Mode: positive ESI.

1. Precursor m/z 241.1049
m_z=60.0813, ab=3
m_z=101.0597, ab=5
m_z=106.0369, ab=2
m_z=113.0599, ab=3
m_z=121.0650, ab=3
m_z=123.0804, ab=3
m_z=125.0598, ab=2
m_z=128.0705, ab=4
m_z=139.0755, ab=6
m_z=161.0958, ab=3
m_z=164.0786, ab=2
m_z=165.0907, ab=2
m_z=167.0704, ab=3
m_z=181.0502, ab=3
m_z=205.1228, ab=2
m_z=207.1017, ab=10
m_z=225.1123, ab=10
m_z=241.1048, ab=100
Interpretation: Low-mass fragments fit 113.0599 C6H9O2+, 101.0597 C5H9O2+, 60.0813 C3H10N+. It comes off at 2.5 min.

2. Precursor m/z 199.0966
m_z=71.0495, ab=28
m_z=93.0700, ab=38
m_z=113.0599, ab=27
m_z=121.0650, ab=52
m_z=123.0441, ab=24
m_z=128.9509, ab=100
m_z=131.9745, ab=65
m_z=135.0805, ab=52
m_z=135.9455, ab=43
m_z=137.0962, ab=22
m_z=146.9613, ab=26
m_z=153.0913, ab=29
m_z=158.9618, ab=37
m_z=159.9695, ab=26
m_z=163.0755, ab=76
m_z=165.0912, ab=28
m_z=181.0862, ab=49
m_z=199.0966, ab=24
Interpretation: C10H15O4+; most likely C10H14O4 as [M+H]+. No structure assigned. (p = 0.79). It comes off at 2.4 min.
Assigned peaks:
- 199.0966 precursor
- 181.0862 C10H13O3+ (H2O lost)
- 163.0755 C10H11O2+ (2 H2O lost)
- 153.0913 C9H13O2+ (CH2O2 lost)
- 137.0962 C9H13O+ (CH2O3 lost)
- 135.0805 C9H11O+ (CH2O2 + H2O lost)
- 123.0441 C7H7O2+ (C3H8O2 lost)
- 121.0650 C8H9O+ (C2H6O3 lost)
- 113.0599 C6H9O2+ (C4H6O2 lost)
- 93.0700 C7H9+
- 71.0495 C4H7O+

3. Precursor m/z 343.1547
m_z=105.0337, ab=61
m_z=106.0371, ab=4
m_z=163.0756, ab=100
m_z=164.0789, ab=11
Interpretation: [M+H]+ of C20H22O5; best candidate, uncertain: Di(propylene glycol) dibenzoate, CC(COCC(C)OC(=O)c1ccccc1)OC(=O)c1ccccc1. Likely class: Benzene and substituted derivatives. (p = 0.61). It comes off at 2.4 min.
Assigned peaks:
- 163.0756 C10H11O2+
- 105.0337 C7H5O+
Possible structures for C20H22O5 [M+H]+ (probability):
- Di(propylene glycol) dibenzoate, CC(COCC(C)OC(=O)c1ccccc1)OC(=O)c1ccccc1: 0.61
- 2-(2-benzoyloxypropoxy)propyl benzoate, CC(COC(=O)c1ccccc1)OCC(C)OC(=O)c1ccccc1: 0.11
- 3-(3-benzoyloxypropoxy)propyl benzoate, O=C(OCCCOCCCOC(=O)c1ccccc1)c1ccccc1: 0.10
- 2-(1-benzoyloxypropan-2-yloxy)propyl benzoate, CC(COC(=O)c1ccccc1)OC(C)COC(=O)c1ccccc1: 0.09
- not listed: 0.09

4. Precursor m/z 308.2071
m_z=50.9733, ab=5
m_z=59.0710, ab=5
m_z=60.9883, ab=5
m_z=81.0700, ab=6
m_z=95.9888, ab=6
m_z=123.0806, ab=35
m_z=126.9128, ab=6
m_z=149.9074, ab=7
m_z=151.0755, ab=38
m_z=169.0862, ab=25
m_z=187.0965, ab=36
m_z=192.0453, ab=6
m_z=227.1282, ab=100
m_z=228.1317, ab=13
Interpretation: C14H30NO6+; most likely C14H26O6 as [M+NH4]+. No structure assigned. (p = 0.78). It comes off at 2.4 min.
Assigned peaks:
- 227.1282 C12H19O4+ (C2H11NO2 lost)
- 169.0862 C9H13O3+
- 151.0755 C9H11O2+
- 123.0806 C8H11O+
- 81.0700 C6H9+

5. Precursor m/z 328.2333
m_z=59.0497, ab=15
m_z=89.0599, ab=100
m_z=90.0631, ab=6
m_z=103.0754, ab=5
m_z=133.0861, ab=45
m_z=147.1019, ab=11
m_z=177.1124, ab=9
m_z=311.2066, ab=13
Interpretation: [M+NH4]+ of C14H30O7; best candidate, uncertain: COCCOCCOCCOCCOCCOCCOC. (p = 0.60). It comes off at 2.4 min.
Assigned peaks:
- 311.2066 C14H31O7+ (NH3 lost)
- 177.1124 C8H17O4+
- 147.1019 C7H15O3+
- 133.0861 C6H13O3+
- 103.0754 C5H11O2+
- 89.0599 C4H9O2+
- 59.0497 C3H7O+
Possible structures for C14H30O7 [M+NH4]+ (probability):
- COCCOCCOCCOCCOCCOCCOC: 0.60
- not listed: 0.40

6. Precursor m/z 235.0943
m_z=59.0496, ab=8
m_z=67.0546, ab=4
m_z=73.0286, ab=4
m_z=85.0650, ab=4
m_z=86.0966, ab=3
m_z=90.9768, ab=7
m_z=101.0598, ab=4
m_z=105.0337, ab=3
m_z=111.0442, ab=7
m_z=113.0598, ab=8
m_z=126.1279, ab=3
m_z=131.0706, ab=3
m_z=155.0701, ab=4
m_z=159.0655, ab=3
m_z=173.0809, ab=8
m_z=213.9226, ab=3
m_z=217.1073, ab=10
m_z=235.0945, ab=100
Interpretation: Low-mass fragments fit 159.0655 C7H11O4+, 155.0701 C8H11O3+, 131.0706 C6H11O3+, 113.0598 C6H9O2+, 111.0442 C6H7O2+, 101.0598 C5H9O2+, 86.0966 C5H12N+, 85.0650 C5H9O+, 73.0286 C3H5O2+, 67.0546 C5H7+, 59.0496 C3H7O+. Commonly read as 86.0966 (leucine or isoleucine immonium), though other structures fit. It comes off at 2.4 min.

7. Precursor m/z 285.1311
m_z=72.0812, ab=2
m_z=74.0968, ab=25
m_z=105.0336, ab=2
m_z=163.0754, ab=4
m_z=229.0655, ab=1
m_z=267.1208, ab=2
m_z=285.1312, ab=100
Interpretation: The ion is C12H22NaO6+. This ion alone may not settle the call. It comes off at 2.4 min.

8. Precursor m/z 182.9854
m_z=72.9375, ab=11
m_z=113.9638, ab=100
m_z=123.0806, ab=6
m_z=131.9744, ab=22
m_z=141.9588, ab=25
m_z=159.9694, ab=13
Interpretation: Likely inorganic or metal-containing ion. (p = 0.80). It comes off at 2.5 min.

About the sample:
Organism: Mus musculus
Mass spectrometer: Q Exactive
Run details: material: serum; method: C18 positive mode DDA Q Exactive
Title: Maternal Infant Mouse Antibiotics
Keywords: antibiotics, milk
